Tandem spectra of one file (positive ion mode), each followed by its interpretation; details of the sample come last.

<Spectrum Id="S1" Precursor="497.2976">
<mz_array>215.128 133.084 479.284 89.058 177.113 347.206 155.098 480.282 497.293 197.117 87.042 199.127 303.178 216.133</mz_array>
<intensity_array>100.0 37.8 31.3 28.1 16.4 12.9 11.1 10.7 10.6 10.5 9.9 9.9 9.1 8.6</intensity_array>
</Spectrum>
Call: Best ion formula, uncertain: C23H45O11+. A better scan would help confirm this. RT = 226 s.
Peaks:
- 197.117 C11H17O3+
- 215.128 C11H19O4+
- 303.178 C15H27O6+
- 347.206 C17H31O7+
- 479.284 C23H43O10+ (H2O lost)
- 497.293 C23H45O11+ (precursor)
Possible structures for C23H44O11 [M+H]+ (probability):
- 13% C#CCOCCOCCOCCOCCOCCOCCOCCOCCOCCOCCO
- 87% something else

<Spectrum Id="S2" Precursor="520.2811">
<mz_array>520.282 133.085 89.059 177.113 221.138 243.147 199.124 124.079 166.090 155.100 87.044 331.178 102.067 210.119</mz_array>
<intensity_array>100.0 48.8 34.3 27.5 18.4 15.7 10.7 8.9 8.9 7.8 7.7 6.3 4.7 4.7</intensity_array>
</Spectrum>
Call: Small ions: 89.059 C4H9O2+, 87.044 C4H7O2+. Often a marker: 89.059 (polyethylene glycol unit); isomers are possible. RT = 226 s

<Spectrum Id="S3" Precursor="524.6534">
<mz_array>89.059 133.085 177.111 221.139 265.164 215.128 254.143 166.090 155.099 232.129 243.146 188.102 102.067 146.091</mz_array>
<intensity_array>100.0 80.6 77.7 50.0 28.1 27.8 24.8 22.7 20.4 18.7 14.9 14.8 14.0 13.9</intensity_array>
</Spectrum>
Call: Small ions: 146.091 C5H12N3O2+, 89.059 C4H9O2+. Often a marker: 89.059 (polyethylene glycol unit); isomers are possible. RT = 227 s

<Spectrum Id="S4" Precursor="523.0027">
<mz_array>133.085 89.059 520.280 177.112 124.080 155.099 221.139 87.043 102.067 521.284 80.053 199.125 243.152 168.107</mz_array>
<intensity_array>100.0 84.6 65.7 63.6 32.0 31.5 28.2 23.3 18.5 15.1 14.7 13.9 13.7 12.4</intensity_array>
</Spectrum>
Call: Small ions: 89.059 C4H9O2+, 87.043 C4H7O2+. Often a marker: 89.059 (polyethylene glycol unit); isomers are possible. RT = 227 s

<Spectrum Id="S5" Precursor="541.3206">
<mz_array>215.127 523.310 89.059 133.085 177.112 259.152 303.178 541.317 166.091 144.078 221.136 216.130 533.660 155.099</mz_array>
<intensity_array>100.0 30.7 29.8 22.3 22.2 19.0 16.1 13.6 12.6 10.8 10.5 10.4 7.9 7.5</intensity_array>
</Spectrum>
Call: Best ion formula, uncertain: C25H49O12+. RT = 228 s.
Peaks:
- 89.059 C4H9O2+
- 133.085 C6H13O3+
- 215.127 C11H19O4+
- 221.136 C10H21O5+
- 259.152 C13H23O5+
- 303.178 C15H27O6+
- 523.310 C25H47O11+ (H2O lost)
- 541.317 C25H49O12+ (precursor)
Possible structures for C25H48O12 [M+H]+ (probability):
- 17% O=C(O)CCCCCCCC(=O)OCCOCCOCCOCCOCCOCCOCCOCCO (in silico)
- 83% something else

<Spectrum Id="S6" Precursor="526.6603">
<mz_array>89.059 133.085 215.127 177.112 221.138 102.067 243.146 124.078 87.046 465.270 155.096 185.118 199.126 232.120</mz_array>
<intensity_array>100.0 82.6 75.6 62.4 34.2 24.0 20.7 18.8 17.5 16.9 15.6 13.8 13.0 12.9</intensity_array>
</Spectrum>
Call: Small ions: 89.059 C4H9O2+. Often a marker: 89.059 (polyethylene glycol unit); isomers are possible. RT = 228 s

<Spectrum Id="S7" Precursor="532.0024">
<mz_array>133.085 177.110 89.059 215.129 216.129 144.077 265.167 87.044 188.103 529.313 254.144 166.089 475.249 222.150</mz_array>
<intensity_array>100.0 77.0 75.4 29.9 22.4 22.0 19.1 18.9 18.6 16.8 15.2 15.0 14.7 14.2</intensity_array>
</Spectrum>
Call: Small ions: 89.059 C4H9O2+, 87.044 C4H7O2+. Often a marker: 89.059 (polyethylene glycol unit); isomers are possible. RT = 228 s

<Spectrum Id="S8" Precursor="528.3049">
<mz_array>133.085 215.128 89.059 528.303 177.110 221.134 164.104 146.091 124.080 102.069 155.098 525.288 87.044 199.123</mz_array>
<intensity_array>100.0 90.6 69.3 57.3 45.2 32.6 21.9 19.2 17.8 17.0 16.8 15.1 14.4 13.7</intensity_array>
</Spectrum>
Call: Small ions: 89.059 C4H9O2+, 87.044 C4H7O2+. Often a marker: 89.059 (polyethylene glycol unit); isomers are possible. RT = 229 s

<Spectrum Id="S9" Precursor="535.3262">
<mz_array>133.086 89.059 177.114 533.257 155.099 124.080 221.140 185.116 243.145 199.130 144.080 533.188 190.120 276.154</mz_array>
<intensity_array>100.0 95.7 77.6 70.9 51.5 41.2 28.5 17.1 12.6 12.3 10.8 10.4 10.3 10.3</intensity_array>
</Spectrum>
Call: Small ions: 144.080 C10H10N+, 133.086 C6H13O3+, 89.059 C4H9O2+. Often a marker: 133.086 (polyethylene glycol unit), 89.059 (polyethylene glycol unit); isomers are possible. RT = 230 s

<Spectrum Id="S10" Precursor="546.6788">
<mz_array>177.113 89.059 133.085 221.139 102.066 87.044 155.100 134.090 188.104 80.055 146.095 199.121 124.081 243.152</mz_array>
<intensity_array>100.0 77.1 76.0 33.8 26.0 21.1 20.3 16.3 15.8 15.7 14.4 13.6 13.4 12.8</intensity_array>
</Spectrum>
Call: Small ions: 146.095 C10H12N+, 89.059 C4H9O2+, 87.044 C4H7O2+. Often a marker: 89.059 (polyethylene glycol unit); isomers are possible. RT = 230 s

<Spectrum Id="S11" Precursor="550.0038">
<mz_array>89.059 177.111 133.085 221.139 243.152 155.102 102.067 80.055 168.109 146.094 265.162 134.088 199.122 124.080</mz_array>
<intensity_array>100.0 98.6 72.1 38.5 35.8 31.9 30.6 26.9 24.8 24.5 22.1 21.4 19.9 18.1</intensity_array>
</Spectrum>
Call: Small ions: 89.059 C4H9O2+. Often a marker: 89.059 (polyethylene glycol unit); isomers are possible. RT = 231 s

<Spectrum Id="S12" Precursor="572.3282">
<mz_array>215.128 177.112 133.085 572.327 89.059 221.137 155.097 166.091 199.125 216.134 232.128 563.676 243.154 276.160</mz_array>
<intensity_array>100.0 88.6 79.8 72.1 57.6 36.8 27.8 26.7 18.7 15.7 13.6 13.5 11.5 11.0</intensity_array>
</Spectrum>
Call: Small ions: 89.059 C4H9O2+. Often a marker: 89.059 (polyethylene glycol unit); isomers are possible. RT = 232 s

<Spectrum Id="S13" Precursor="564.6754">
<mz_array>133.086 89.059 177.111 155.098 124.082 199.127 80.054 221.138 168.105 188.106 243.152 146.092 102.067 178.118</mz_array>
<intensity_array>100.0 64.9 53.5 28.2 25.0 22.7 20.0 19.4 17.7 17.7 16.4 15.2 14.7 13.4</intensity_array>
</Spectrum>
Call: Small ions: 89.059 C4H9O2+. Often a marker: 89.059 (polyethylene glycol unit); isomers are possible. RT = 232 s

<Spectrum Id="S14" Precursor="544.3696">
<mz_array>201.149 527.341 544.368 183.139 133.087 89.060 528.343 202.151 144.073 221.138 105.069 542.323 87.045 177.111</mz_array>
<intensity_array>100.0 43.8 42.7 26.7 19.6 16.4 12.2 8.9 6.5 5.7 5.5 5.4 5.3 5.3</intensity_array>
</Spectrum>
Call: Losses from the precursor: NH3 to 527.341. Small ions: 89.060 C4H9O2+. Often a marker: 89.060 (polyethylene glycol unit); isomers are possible. RT = 232 s

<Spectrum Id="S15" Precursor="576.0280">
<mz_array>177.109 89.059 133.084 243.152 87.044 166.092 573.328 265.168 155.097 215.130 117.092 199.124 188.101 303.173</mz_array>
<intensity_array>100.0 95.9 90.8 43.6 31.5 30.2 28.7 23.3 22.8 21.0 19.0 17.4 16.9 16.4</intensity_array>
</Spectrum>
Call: Small ions: 89.059 C4H9O2+, 87.044 C4H7O2+. Often a marker: 89.059 (polyethylene glycol unit); isomers are possible. RT = 233 s

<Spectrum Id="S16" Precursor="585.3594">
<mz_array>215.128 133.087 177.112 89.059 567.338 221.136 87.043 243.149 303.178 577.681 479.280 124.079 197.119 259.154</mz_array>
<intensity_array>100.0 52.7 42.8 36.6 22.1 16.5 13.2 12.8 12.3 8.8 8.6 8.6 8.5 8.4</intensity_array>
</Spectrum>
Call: Small ions: 89.059 C4H9O2+, 87.043 C4H7O2+. Often a marker: 89.059 (polyethylene glycol unit); isomers are possible. RT = 233 s

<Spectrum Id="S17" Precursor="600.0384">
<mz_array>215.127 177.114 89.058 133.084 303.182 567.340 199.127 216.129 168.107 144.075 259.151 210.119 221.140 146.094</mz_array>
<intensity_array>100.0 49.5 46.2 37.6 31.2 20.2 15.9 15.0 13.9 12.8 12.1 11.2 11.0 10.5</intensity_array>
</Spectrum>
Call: Unknown. RT = 234 s

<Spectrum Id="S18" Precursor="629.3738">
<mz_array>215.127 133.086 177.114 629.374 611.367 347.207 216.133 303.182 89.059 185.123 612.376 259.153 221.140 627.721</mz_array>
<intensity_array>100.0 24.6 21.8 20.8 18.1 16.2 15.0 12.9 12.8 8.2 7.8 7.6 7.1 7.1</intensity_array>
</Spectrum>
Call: C29H57O14+; most likely C29H56O14 as [M+H]+. No structure assigned. A better scan would help confirm this. RT = 235 s.
Peaks:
- 89.059 C4H9O2+
- 133.086 C6H13O3+
- 215.127 C11H19O4+
- 259.153 C13H23O5+
- 347.207 C17H31O7+
- 629.374 C29H57O14+ (precursor)
Possible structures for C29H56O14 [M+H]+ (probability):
- 35% C#CCOCCOCCOCCOCCOCCOCCOCCOCCOCCOCCOCCOCCOCCO
- 65% something else

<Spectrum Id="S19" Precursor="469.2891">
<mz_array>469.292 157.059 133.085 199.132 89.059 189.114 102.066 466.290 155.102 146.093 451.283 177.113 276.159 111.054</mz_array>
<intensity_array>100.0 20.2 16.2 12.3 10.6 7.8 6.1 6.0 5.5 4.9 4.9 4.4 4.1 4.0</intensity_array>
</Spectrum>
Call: Small ions: 111.054 C5H7N2O+, 102.066 C3H8N3O+, 89.059 C4H9O2+. Often a marker: 89.059 (polyethylene glycol unit); isomers are possible. RT = 235 s

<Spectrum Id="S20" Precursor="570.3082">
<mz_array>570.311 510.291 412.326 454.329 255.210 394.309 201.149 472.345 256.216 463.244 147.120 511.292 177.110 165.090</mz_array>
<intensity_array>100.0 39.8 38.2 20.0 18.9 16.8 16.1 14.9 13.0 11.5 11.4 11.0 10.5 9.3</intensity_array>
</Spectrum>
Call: Best ion formula, uncertain: C29H48NO8S+. A better scan would help confirm this. RT = 236 s

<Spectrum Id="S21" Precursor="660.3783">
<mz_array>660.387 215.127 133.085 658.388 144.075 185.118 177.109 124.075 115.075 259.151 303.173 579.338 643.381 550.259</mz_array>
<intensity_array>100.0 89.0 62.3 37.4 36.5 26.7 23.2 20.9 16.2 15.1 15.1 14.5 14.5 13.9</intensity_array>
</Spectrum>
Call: Unassigned. RT = 237 s

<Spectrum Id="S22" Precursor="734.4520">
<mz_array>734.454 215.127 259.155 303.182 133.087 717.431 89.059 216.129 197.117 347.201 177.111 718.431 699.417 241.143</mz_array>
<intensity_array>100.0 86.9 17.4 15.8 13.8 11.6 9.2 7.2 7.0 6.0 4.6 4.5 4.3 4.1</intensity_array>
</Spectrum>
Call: C33H68NO16+; most likely C33H64O16 as [M+NH4]+. No structure assigned. RT = 237 s.
Peaks:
- 89.059 C4H9O2+
- 197.117 C11H17O3+
- 215.127 C11H19O4+
- 241.143 C13H21O4+
- 259.155 C13H23O5+
- 303.182 C18H25NO3+•
- 347.201 C24H27O2+
- 699.417 C33H63O15+ (H2O + NH3 lost)
- 734.454 C33H68NO16+ (precursor)

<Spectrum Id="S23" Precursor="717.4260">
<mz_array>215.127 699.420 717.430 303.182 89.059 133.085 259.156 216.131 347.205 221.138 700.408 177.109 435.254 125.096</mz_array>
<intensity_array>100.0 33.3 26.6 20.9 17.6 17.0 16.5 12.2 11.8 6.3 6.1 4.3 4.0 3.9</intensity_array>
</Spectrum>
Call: C33H65O16+; most likely C33H64O16 as [M+H]+. No structure assigned. A better scan would help confirm this. RT = 238 s.
Peaks:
- 89.059 C4H9O2+
- 133.085 C6H13O3+
- 215.127 C11H19O4+
- 221.138 C10H21O5+
- 347.205 C17H31O7+
- 717.430 C33H65O16+ (precursor)
Possible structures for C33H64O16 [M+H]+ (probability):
- 7% O=C(O)CCCCCCCC(=O)OCCOCCOCCOCCOCCOCCOCCOCCOCCOCCOCCOCCO (in silico)
- 3% O=C(CCCCCCCC(=O)OCCOCCOCCOCCOCCOCCO)OCCOCCOCCOCCOCCOCCO (in silico)
- 90% something else

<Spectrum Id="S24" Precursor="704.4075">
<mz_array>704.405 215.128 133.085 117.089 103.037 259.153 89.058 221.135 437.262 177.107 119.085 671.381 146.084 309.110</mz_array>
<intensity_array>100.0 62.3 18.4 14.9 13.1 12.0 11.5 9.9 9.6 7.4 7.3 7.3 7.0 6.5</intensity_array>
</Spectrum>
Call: Small ions: 119.085 C9H11+. RT = 239 s

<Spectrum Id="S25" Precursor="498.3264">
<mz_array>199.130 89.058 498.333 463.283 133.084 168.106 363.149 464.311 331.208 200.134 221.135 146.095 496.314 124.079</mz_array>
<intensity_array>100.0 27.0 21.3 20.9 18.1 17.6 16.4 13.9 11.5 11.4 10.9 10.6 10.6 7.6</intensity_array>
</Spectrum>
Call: Best ion formula, uncertain: C23H48NO10+. A better scan would help confirm this. Some main peaks are unassigned, so the spectrum may be mixed. RT = 239 s

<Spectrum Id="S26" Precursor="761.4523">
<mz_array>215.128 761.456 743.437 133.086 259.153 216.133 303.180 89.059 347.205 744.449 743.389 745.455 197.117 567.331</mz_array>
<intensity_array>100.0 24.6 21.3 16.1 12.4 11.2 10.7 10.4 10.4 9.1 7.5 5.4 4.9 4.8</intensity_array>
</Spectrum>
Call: C35H69O17+; most likely C35H68O17 as [M+H]+. No structure assigned. A better scan would help confirm this. RT = 240 s.
Peaks:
- 89.059 C4H9O2+
- 133.086 C6H13O3+
- 197.117 C11H17O3+
- 215.128 C11H19O4+
- 259.153 C13H23O5+
- 303.180 C15H27O6+
- 347.205 C17H31O7+
- 743.437 C35H67O16+ (H2O lost)
- 761.456 C35H69O17+ (precursor)
Possible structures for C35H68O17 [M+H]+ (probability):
- 15% O=C(O)CCCCCCCC(=O)OCCOCCOCCOCCOCCOCCOCCOCCOCCOCCOCCOCCOCCO (in silico)
- 85% something else

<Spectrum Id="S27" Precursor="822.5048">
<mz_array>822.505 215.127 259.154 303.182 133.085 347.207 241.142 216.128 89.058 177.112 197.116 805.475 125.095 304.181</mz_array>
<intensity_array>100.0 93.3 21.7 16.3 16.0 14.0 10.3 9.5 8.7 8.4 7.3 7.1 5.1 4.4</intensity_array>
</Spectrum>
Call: C37H76NO18+; most likely C37H72O18 as [M+NH4]+. No structure assigned. RT = 241 s.
Peaks:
- 125.095 C8H13O+
- 133.085 C6H13O3+
- 197.116 C11H17O3+
- 215.127 C11H19O4+
- 241.142 C13H21O4+
- 259.154 C13H23O5+
- 303.182 C18H25NO3+•
- 347.207 C17H31O7+
- 805.475 C37H73O18+ (NH3 lost)
- 822.505 C37H76NO18+ (precursor)
Possible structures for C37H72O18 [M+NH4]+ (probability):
- 19% O=C(O)CCCCCCCC(=O)OCCOCCOCCOCCOCCOCCOCCOCCOCCOCCOCCOCCOCCOCCO (in silico)
- 81% something else

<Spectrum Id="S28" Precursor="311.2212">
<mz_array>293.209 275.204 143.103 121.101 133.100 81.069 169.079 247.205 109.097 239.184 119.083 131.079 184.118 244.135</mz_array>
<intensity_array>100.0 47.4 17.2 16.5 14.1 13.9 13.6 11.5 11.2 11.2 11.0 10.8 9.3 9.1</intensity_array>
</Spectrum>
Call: C18H31O4+; most likely C18H30O4 as [M+H]+. No structure assigned. RT = 241 s

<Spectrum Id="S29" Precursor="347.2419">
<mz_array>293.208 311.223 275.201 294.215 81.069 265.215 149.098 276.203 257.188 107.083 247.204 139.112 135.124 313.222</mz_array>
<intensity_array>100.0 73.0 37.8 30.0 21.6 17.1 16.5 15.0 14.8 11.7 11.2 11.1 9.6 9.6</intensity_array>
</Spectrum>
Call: C18H35O6+; most likely C18H34O6 as [M+H]+. No structure assigned. A better scan would help confirm this. RT = 242 s.
Peaks:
- 81.069 C6H9+
- 139.112 C9H15O+
- 247.204 C17H27O+
- 257.188 C18H25O+ (H10O5 lost)
- 265.215 C17H29O2+ (CH6O4 lost)
- 275.201 C18H27O2+ (H8O4 lost)
- 311.223 C18H31O4+ (2 H2O lost)
Possible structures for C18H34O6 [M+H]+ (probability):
- 32% Phloionic acid, O=C(O)CCCCCCCC(O)C(O)CCCCCCCC(=O)O
- 68% something else

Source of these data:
Organism: Homo sapiens
Instrument: maXis
Preparation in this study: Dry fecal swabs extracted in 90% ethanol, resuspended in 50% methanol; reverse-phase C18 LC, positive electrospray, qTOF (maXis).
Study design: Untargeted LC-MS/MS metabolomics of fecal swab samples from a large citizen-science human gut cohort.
Clinical group: unhealthy (not otherwise specified)
Material: feces
Extract: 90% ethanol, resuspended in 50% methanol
Dataset: AmericanGut3K dataset
Accession: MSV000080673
